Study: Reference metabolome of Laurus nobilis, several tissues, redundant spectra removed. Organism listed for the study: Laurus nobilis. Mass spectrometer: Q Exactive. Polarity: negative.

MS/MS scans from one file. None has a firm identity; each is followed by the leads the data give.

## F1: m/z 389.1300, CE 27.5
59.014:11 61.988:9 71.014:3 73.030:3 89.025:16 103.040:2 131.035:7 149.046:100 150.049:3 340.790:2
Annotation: Best ion formula, uncertain: C13H25O13-.
Peaks: 149.046: C5H9O5-; 131.035: C5H7O4-; 89.025: C3H5O3-; 59.014: C2H3O2-

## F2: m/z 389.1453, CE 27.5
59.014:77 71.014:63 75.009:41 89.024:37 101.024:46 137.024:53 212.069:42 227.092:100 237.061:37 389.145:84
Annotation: Tentatively COc1cc(CC(O)COC2OC(CO)C(O)C(O)C2O)cc(OC)c1O or a related isomer (C17H26O10, [M-H]-). Likely class: Fatty Acyls.
Structure candidates for C17H26O10 [M-H]-, most likely first: COc1cc(CC(O)COC2OC(CO)C(O)C(O)C2O)cc(OC)c1O: 0.22; Todatriol glucoside, COc1cc(CC(O)COC2OC(CO)C(O)C(O)C2O)cc(O)c1OC: 0.07; not listed: 0.71
Peaks: 389.145: C17H25O10- (precursor); 237.061: C8H13O8-; 227.092: C11H15O5-; 212.069: C10H12O5-•; 137.024: C7H5O3-; 101.024: C4H5O3-; 89.024: C3H5O3-; 75.009: C2H3O3-; 71.014: C3H3O2-; 59.014: C2H3O2-

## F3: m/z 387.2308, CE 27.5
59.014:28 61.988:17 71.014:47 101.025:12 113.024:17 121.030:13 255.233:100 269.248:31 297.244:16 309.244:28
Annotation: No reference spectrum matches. No formula scored well. Small ions: 113.024 C5H5O3-, 101.025 C4H5O3-, 71.014 C3H3O2-, 59.014 C2H3O2-. Often a marker: 113.024 (hexuronic acid or hexose fragment); isomers are possible.

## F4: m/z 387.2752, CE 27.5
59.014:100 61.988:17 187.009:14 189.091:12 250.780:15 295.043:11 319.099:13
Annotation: Best ion formula, uncertain: C21H39O6-.
Peaks: 59.014: C2H3O2-

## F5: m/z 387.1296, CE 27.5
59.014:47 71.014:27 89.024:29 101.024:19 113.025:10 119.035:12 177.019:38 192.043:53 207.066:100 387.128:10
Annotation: Tentatively COc1cc(C(=O)CCOC2OC(CO)C(O)C(O)C2O)cc(OC)c1O or a related isomer (C17H24O10, [M-H]-).
Structure candidates for C17H24O10 [M-H]-, most likely first: COc1cc(C(=O)CCOC2OC(CO)C(O)C(O)C2O)cc(OC)c1O: 0.20; not listed: 0.80
Peaks: 387.128: C17H23O10- (precursor); 207.066: C11H11O4-; 192.043: C10H8O4-•; 177.019: C9H5O4-; 119.035: C4H7O4-; 113.025: C5H5O3-; 101.024: C4H5O3-; 89.024: C3H5O3-; 71.014: C3H3O2-; 59.014: C2H3O2-

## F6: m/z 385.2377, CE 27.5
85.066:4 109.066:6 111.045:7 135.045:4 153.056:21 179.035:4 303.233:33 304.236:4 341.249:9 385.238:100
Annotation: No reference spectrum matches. No formula scored well. Precursor loses CO2 to 341.249. Small ions: 153.056 C8H9O3-, 111.045 C6H7O2-, 109.066 C7H9O-, 85.066 C5H9O-.

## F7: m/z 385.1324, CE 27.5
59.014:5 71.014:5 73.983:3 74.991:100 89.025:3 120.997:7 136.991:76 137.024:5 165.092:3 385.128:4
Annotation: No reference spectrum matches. Tentative formulas, best first: C18H25O7S-, score 0.85. Top candidate: [M-H]- of C18H26O7S. If C18H25O7S-: fragment formulas: 137.024 C7H5O3-, 136.991 C3H5O4S-, 120.997 C3H5O3S-, 74.991 C2H3OS-, 71.014 C3H3O2-, 59.014 C2H3O2-.

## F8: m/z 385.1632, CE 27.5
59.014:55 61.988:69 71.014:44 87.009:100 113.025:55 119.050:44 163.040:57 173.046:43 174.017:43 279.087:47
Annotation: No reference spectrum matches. No formula scored well. Small ions: 119.050 C8H7O-, 113.025 C5H5O3-, 87.009 C3H3O3-, 71.014 C3H3O2-, 59.014 C2H3O2-. Often a marker: 113.025 (hexuronic acid or hexose fragment); isomers are possible.

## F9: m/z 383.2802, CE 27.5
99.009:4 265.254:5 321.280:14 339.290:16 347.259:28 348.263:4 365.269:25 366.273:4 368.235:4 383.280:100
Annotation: C22H39O5-; most likely C22H40O5 as [M-H]-. No structure assigned.

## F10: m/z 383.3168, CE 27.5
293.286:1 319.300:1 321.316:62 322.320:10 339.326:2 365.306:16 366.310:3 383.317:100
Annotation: C23H43O4-; most likely C23H44O4 as [M-H]-. No structure assigned. Likely class: Fatty Acyls.
Structure candidates for C23H44O4 [M-H]-, most likely first: Tricosanedioic acid, O=C(O)CCCCCCCCCCCCCCCCCCCCCC(=O)O: 0.10; not listed: 0.90
Peaks: 383.317: C23H43O4- (precursor); 365.306: C23H41O3- (loss of H2O); 321.316: C22H41O- (loss of CH2O3)

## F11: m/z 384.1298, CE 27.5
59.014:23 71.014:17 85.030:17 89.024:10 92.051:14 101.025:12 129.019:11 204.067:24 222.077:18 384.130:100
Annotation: Best ion formula, uncertain: C17H22NO9-.
Peaks: 384.130: C17H22NO9- (precursor); 222.077: C11H12NO4-; 204.067: C11H10NO3-; 129.019: C5H5O4-; 101.025: C4H5O3-; 92.051: C6H6N-; 89.024: C3H5O3-; 85.030: C4H5O2-; 71.014: C3H3O2-; 59.014: C2H3O2-

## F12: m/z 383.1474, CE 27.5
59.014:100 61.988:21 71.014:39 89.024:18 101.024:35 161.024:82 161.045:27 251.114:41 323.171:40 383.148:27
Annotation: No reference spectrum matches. Tentative formulas, best first: C15H28O9P-, score 0.78. If C15H28O9P-: peaks explained: 161.024 C9H5O3-, 101.024 C4H5O3-, 89.024 C3H5O3-, 71.014 C3H3O2-, 59.014 C2H3O2-.

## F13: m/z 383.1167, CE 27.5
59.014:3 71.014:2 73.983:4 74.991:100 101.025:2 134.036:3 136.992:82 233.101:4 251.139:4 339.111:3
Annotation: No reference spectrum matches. Tentative formulas, best first: C18H23O7S-, score 0.25.

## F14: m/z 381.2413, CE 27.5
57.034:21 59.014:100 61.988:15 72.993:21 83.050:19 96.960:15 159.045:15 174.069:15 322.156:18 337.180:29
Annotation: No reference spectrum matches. Tentative formulas, best first: C18H38O6P-, score 0.78. If C18H38O6P-: assigned ions: 83.050 C5H7O-, 72.993 C2HO3-, 59.014 C2H3O2-, 57.034 C3H5O-.

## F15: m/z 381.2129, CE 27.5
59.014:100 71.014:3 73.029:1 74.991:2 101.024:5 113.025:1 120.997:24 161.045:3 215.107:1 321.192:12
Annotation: Best ion formula, uncertain: C17H33O9-.
Peaks: 321.192: C15H29O7- (loss of C2H4O2); 101.024: C4H5O3-; 59.014: C2H3O2-

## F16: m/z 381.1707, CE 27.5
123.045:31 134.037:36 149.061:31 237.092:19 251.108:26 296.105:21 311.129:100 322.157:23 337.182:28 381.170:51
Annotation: Best ion formula, uncertain: C23H25O5-.
Peaks: 381.170: C23H25O5- (precursor); 337.182: C22H25O3- (loss of CO2); 311.129: C19H19O4- (loss of C4H6O); 296.105: C18H16O4-•; 251.108: C17H15O2-; 237.092: C16H13O2-; 149.061: C9H9O2-; 134.037: C8H6O2-•; 123.045: C7H7O2-

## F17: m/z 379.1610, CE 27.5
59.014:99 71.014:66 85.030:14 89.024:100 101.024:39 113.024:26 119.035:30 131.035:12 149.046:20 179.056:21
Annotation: Tentatively 3-Methyl-3-butenyl apiosyl-(1->6)-glucoside, C=C(C)CCOC1OC(COC2OCC(O)(CO)C2O)C(O)C(O)C1O or a related isomer (C16H28O10, [M-H]-). Likely class: Fatty Acyls.
Structure candidates for C16H28O10 [M-H]-, most likely first: 3-Methyl-3-butenyl apiosyl-(1->6)-glucoside, C=C(C)CCOC1OC(COC2OCC(O)(CO)C2O)C(O)C(O)C1O: 0.10; not listed: 0.90
Peaks: 179.056: C6H11O6-; 149.046: C5H9O5-; 131.035: C5H7O4-; 119.035: C4H7O4-; 113.024: C5H5O3-; 101.024: C4H5O3-; 89.024: C3H5O3-; 85.030: C4H5O2-; 71.014: C3H3O2-; 59.014: C2H3O2-

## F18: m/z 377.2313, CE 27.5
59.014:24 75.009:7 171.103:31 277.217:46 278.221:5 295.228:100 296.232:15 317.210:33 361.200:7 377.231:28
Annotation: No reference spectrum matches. No formula scored well. Precursor loses C2H4O2 to 317.210. Small ions: 171.103 C9H15O3-, 75.009 C2H3O3-, 59.014 C2H3O2-.

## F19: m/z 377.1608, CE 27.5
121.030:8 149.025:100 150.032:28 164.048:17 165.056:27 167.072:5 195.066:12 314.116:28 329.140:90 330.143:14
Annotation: Tentatively 4,7,9,9'-Tetrahydroxy-3,3'-dimethoxy-8-O-4'-neolignan, COc1cc(C(O)C(CO)Oc2ccc(CCCO)cc2OC)ccc1O (C20H26O7, [M-H]-).
Structure candidates for C20H26O7 [M-H]-, most likely first: 4,7,9,9'-Tetrahydroxy-3,3'-dimethoxy-8-O-4'-neolignan, COc1cc(C(O)C(CO)Oc2ccc(CCCO)cc2OC)ccc1O: 0.64; COc1cc(CCCO)ccc1Oc1cc(C(O)CCO)cc(OC)c1O: 0.03; not listed: 0.33
Peaks: 329.140: C19H21O5- (loss of CH4O2); 314.116: C18H18O5-•; 195.066: C10H11O4-; 167.072: C9H11O3-; 165.056: C9H9O3-; 164.048: C9H8O3-•; 150.032: C8H6O3-•; 149.025: C8H5O3-; 121.030: C7H5O2-

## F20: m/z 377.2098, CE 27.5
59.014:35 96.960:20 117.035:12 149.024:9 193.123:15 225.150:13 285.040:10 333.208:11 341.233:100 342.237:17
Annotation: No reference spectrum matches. No formula scored well. Precursor loses HCl to 341.233. Small ions: 59.014 C2H3O2-.

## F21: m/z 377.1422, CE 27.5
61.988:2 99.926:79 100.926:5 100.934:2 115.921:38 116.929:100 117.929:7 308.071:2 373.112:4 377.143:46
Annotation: Reads as iron adduct ion (FeC16H32NO3Cl-).

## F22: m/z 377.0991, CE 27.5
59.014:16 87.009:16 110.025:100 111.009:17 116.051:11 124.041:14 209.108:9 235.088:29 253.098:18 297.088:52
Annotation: Likely metal adduct ion.

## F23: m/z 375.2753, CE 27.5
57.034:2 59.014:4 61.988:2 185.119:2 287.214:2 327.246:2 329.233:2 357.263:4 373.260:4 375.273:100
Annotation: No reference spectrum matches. No formula scored well. Small ions: 59.014 C2H3O2-, 57.034 C3H5O-.

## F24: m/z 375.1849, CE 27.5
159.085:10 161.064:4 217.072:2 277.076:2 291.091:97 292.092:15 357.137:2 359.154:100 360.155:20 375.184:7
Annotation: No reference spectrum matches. Tentative formulas, best first: C20H28N2O3P-, score 0.20.

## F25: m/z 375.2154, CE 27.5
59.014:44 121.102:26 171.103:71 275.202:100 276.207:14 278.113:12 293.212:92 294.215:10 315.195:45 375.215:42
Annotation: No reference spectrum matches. No formula scored well. Precursor loses C2H4O2 to 315.195. Small ions: 171.103 C9H15O3-, 121.102 C9H13-, 59.014 C2H3O2-.

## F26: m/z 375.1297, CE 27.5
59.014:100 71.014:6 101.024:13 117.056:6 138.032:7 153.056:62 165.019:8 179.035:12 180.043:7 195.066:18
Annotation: [M+CH3COO]- of C14H20O8; probably vanilloloside, COc1cc(CO)ccc1OC1OC(CO)C(O)C(O)C1O or a near isomer.
Structure candidates for C14H20O8 [M+CH3COO]-, most likely first: vanilloloside, COc1cc(CO)ccc1OC1OC(CO)C(O)C(O)C1O: 0.84; not listed: 0.16
Peaks: 195.066: C10H11O4-; 179.035: C9H7O4-; 165.019: C8H5O4-; 153.056: C8H9O3-; 117.056: C5H9O3-; 101.024: C4H5O3-; 71.014: C3H3O2-; 59.014: C2H3O2-

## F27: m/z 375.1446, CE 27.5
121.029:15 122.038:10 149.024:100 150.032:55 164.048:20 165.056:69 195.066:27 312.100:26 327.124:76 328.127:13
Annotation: Tentatively COc1cc(C(O)C(CO)Oc2ccc(C=CCO)cc2OC)ccc1O (C20H24O7, [M-H]-).
Structure candidates for C20H24O7 [M-H]-, most likely first: COc1cc(C(O)C(CO)Oc2ccc(C=CCO)cc2OC)ccc1O: 0.51; COc1cc(C=CCO)ccc1Oc1ccc(C(O)C(O)CO)cc1OC: 0.05; COc1cc(C(O)C(CO)Oc2cccc(OC)c2C=CCO)ccc1O: 0.05; not listed: 0.39
Peaks: 327.124: C19H19O5- (loss of CH4O2); 195.066: C10H11O4-; 165.056: C9H9O3-; 164.048: C9H8O3-•; 150.032: C8H6O3-•; 149.024: C8H5O3-; 122.038: C7H6O2-•; 121.029: C7H5O2-

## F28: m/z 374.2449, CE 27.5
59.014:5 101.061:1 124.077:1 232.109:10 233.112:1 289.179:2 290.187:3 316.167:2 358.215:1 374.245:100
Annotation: C21H32N3O3-; most likely C21H33N3O3 as [M-H]-. No structure assigned. Likely class: Benzene and substituted derivatives.
Structure candidates for C21H33N3O3 [M-H]-, most likely first: CC(C)(C)C(=O)Nc1cc(NC(=O)C(C)(C)C)cc(NC(=O)C(C)(C)C)c1: 0.47; CC(C)(C)C(=O)Nc1ccc(NC(=O)C(C)(C)C)c(NC(=O)C(C)(C)C)c1: 0.04; N-[3,5-bis(2-methylbutanoylamino)phenyl]-2-methylbutanamide, CCC(C)C(=O)Nc1cc(NC(=O)C(C)CC)cc(NC(=O)C(C)CC)c1: 0.04; not listed: 0.45
Peaks: 374.245: C21H32N3O3- (precursor); 358.215: C20H28N3O3- (loss of CH4); 316.167: C17H22N3O3- (loss of C4H10); 290.187: C16H24N3O2- (loss of C5H8O); 232.109: C12H14N3O2-; 124.077: C7H10NO-; 101.061: C5H9O2-; 59.014: C2H3O2-

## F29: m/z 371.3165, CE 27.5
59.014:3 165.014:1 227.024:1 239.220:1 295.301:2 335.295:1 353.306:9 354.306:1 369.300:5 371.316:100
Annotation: C22H43O4-; most likely C22H44O4 as [M-H]-. No structure assigned.

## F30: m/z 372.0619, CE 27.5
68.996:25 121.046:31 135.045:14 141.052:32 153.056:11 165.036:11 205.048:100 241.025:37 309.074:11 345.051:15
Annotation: Best ion formula, uncertain: C17H14ClF3NO3-.
Peaks: 153.056: C8H9O3-; 141.052: C8H7F2-; 135.045: C8H7O2-; 121.046: C8H6F-; 68.996: CF3-

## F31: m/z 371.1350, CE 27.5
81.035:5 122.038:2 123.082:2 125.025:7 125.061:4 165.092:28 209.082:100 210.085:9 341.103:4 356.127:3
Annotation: Tentatively 1-[(3-methylbutanoyl)phloroglucinyl]-glucopyranoside, CC(C)CC(=O)c1c(O)cc(O)cc1OC1OC(CO)C(O)C(O)C1O or a related isomer (C17H24O9, [M-H]-). Likely class: Organooxygen compounds.
Structure candidates for C17H24O9 [M-H]-, most likely first: 1-[(pentanoyl)-phloroglucinyl]-glucopyranoside, CCCCC(=O)c1c(O)cc(O)cc1OC1OC(CO)C(O)C(O)C1O: 0.06; 1-[(3-methylbutanoyl)phloroglucinyl]-glucopyranoside, CC(C)CC(=O)c1c(O)cc(O)cc1OC1OC(CO)C(O)C(O)C1O: 0.04; not listed: 0.90
Peaks: 209.082: C11H13O4-; 165.092: C10H13O2-; 125.061: C7H9O2-; 125.025: C6H5O3-; 81.035: C5H5O-

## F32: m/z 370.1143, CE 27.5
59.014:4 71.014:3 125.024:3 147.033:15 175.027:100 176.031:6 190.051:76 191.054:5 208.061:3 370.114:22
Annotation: C16H20NO9-; most likely C16H21NO9 as [M-H]-. No structure assigned.
Peaks: 370.114: C16H20NO9- (precursor); 190.051: C10H8NO3-; 175.027: C9H5NO3-•; 147.033: C8H5NO2-•; 59.014: C2H3O2-

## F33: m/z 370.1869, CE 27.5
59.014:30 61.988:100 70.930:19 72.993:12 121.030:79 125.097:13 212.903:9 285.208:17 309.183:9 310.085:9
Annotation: Best ion formula, uncertain: C18H28NO7-.
Peaks: 125.097: C8H13O-; 121.030: C7H5O2-; 72.993: C2HO3-; 59.014: C2H3O2-

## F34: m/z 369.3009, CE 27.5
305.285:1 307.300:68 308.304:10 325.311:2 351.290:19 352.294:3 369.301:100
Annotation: [M-H]- of C22H42O4; probably Docosanedioate, O=C(O)CCCCCCCCCCCCCCCCCCCCC(=O)O or a near isomer. Likely class: Fatty Acyls.
Structure candidates for C22H42O4 [M-H]-, most likely first: Docosanedioate, O=C(O)CCCCCCCCCCCCCCCCCCCCC(=O)O: 0.75; not listed: 0.25
Peaks: 369.301: C22H41O4- (precursor); 307.300: C21H39O- (loss of CH2O3)
